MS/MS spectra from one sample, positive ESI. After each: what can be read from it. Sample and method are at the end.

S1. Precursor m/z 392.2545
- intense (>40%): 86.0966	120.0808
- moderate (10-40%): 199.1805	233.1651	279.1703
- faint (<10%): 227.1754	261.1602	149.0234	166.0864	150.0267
[M+H]+ of C21H33N3O4; a weak lead is Leu-Leu-Phe, CC(C)CC(N)C(=O)NC(CC(C)C)C(=O)NC(Cc1ccccc1)C(=O)O or something close to it. Likely class: Polypeptides. (p = 0.52). It comes off at 5.4 min.
Ranked candidates for C21H33N3O4 [M+H]+: 0.21 Leu-Leu-Phe, CC(C)CC(N)C(=O)NC(CC(C)C)C(=O)NC(Cc1ccccc1)C(=O)O; 0.05 Ile-Leu-Phe, CCC(C)C(N)C(=O)NC(CC(C)C)C(=O)NC(Cc1ccccc1)C(=O)O; 0.05 Leu-Ile-Phe, CCC(C)C(NC(=O)C(N)CC(C)C)C(=O)NC(Cc1ccccc1)C(=O)O; 0.04 Ile-Ile-Phe, CCC(C)C(N)C(=O)NC(C(=O)NC(Cc1ccccc1)C(=O)O)C(C)CC; 0.65 not listed

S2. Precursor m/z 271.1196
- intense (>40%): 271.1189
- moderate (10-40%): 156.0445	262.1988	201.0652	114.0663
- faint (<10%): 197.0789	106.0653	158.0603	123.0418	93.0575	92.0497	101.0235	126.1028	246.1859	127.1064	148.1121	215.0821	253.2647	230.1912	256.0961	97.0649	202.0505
Low-mass fragments fit 106.0653 C7H8N+, 101.0235 C4H5O3+, 92.0497 C6H6N+. No confident formula. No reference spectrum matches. It comes off at 5.4 min.

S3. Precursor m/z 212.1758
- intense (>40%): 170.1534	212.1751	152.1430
C11H22N3O+; most likely C11H21N3O as [M+H]+. No structure assigned. (p = 0.82). It comes off at 5.5 min.

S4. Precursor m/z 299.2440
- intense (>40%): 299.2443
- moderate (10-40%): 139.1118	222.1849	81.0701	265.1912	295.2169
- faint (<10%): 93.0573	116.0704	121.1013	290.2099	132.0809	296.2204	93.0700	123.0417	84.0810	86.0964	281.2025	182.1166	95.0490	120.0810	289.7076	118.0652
Low-mass fragments fit 121.1013 C9H13+, 116.0704 C5H10NO2+, 81.0701 C6H9+. Ranked ion formulas (unconfirmed): C15H31N4O2+ (72% of fragment height). The first would be C15H30N4O2 as [M+H]+. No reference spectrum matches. It comes off at 5.5 min.

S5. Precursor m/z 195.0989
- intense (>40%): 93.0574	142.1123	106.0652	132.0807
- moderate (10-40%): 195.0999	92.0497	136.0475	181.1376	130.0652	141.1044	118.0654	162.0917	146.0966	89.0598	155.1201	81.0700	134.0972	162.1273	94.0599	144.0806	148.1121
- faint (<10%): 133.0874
Tentative composition C9H16NaO3+. This spectrum alone may not be enough to confirm it. Much of the strong signal is not assigned to this ion. It comes off at 5.5 min.

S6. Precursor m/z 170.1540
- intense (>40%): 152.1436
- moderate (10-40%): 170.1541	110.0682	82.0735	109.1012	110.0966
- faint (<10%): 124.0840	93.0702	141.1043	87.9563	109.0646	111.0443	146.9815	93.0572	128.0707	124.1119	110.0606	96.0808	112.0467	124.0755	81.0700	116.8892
Precursor loses H2O to 152.1436. Assigned ions: 152.1436 C10H18N+, 109.1012 C8H13+. C10H20NO+; most likely C10H19NO as [M+H]+. No structure assigned. (p = 0.89). It comes off at 5.5 min.

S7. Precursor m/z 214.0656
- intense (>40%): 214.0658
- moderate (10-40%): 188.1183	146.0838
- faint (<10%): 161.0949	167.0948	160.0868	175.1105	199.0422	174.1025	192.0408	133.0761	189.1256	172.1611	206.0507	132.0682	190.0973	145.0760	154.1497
Low-mass fragments fit 133.0761 C8H9N2+. No confident formula. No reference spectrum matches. It comes off at 5.5 min.

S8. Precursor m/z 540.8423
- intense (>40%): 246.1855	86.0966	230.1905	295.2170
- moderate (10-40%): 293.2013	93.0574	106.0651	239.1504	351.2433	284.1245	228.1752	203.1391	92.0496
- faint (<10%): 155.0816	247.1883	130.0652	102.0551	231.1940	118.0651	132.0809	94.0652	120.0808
Low-mass fragments fit 106.0651 C7H8N+, 92.0496 C6H6N+, 86.0966 C5H12N+. No confident formula. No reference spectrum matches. It comes off at 5.5 min.

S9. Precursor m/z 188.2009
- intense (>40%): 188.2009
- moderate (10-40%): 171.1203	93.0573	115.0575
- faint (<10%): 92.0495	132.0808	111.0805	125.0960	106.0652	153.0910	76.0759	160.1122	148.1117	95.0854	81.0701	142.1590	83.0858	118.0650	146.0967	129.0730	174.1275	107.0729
Low-mass fragments fit 142.1590 C9H20N+, 76.0759 C3H10NO+. No confident formula. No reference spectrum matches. It comes off at 5.7 min.

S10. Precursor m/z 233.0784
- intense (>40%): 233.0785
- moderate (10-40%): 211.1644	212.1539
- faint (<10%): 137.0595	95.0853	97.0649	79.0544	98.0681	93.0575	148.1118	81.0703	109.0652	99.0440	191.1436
Composition C11H14NaO4+; not identified further. This ion alone may not settle the call. It comes off at 5.8 min.

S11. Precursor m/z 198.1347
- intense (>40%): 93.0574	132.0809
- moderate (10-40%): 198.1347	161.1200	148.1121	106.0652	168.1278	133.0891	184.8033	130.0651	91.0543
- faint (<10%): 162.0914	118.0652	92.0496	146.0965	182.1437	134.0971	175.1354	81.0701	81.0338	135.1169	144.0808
No confident formula. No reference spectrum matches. It comes off at 5.8 min.

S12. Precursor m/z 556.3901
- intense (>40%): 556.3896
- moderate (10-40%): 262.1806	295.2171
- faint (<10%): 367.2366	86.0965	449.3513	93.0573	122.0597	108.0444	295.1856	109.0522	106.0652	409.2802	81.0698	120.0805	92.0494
Low-mass fragments fit 122.0597 C7H8NO+, 108.0444 C6H6NO+, 86.0965 C5H12N+. No confident formula. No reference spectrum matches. It comes off at 5.9 min.

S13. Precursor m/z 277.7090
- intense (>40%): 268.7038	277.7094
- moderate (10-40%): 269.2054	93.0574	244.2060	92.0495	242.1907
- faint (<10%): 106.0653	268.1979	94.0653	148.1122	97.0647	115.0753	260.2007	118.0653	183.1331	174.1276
No confident formula. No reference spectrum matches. It comes off at 5.9 min.

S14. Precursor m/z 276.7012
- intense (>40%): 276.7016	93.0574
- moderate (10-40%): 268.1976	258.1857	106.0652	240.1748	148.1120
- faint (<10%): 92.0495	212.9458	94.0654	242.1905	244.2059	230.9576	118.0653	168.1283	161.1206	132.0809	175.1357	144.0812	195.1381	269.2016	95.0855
No confident formula. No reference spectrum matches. It comes off at 6.0 min.

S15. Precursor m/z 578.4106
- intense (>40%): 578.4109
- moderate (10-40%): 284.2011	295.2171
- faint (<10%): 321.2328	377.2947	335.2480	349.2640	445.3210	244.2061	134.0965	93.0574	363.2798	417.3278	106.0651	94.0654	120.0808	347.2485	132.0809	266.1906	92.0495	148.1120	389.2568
Low-mass fragments fit 134.0965 C9H12N+, 106.0651 C7H8N+, 94.0654 C6H8N+. Ranked ion formulas (unconfirmed): C39H52N3O+ (100% of fragment height). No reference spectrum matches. It comes off at 6.2 min.

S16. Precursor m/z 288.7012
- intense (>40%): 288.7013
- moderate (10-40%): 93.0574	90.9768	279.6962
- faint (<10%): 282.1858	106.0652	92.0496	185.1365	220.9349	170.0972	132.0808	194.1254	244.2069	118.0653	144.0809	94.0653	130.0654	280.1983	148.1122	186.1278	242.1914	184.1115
No confident formula. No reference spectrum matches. It comes off at 6.4 min.

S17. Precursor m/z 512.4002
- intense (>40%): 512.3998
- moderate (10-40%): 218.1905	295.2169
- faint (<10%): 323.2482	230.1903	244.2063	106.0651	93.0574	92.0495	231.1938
Ranked ion formulas (unconfirmed): C35H50N3+ (95% of fragment height). The first would be C35H49N3 as [M+H]+. Under C35H50N3+: fragment formulas: 323.2482 C22H31N2+, 295.2169 C20H27N2+, 230.1903 C16H24N+, 218.1905 C15H24N+. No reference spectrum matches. It comes off at 6.5 min.

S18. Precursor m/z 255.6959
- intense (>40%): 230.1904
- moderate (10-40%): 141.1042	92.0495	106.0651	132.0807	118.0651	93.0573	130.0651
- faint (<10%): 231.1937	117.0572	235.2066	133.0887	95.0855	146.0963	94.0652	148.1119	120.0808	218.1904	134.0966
No confident formula. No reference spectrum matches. It comes off at 6.5 min.

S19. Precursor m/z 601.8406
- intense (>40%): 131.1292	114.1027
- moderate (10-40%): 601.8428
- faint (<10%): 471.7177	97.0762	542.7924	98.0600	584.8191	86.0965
Low-mass fragments fit 131.1292 C5H15N4+, 114.1027 C5H12N3+, 97.0762 C5H9N2+. No confident formula. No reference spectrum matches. It comes off at 6.6 min.

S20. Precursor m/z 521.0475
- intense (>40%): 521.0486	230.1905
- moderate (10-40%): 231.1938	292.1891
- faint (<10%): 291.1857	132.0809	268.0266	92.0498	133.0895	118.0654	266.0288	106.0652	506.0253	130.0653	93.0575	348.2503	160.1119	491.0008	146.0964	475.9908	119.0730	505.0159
Low-mass fragments fit 132.0809 C9H10N+, 118.0654 C8H8N+, 92.0498 C6H6N+. No confident formula. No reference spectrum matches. It comes off at 6.6 min.

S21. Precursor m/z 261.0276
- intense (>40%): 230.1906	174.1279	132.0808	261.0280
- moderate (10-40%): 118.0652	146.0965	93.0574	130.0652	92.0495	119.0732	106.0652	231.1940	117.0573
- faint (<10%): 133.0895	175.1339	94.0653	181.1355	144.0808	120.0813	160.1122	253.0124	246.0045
Low-mass fragments fit 106.0652 C7H8N+, 94.0653 C6H8N+, 92.0495 C6H6N+. No confident formula. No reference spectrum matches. It comes off at 6.6 min.

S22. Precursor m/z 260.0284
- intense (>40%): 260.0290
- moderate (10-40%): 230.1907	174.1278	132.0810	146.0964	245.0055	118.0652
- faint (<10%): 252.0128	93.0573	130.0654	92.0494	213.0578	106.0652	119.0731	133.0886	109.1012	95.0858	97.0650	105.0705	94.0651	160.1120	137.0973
No confident formula. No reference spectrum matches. It comes off at 6.7 min.

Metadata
Species named by the depositors: Coral
Acquired on: Q Exactive
Data set: Coral Organelles
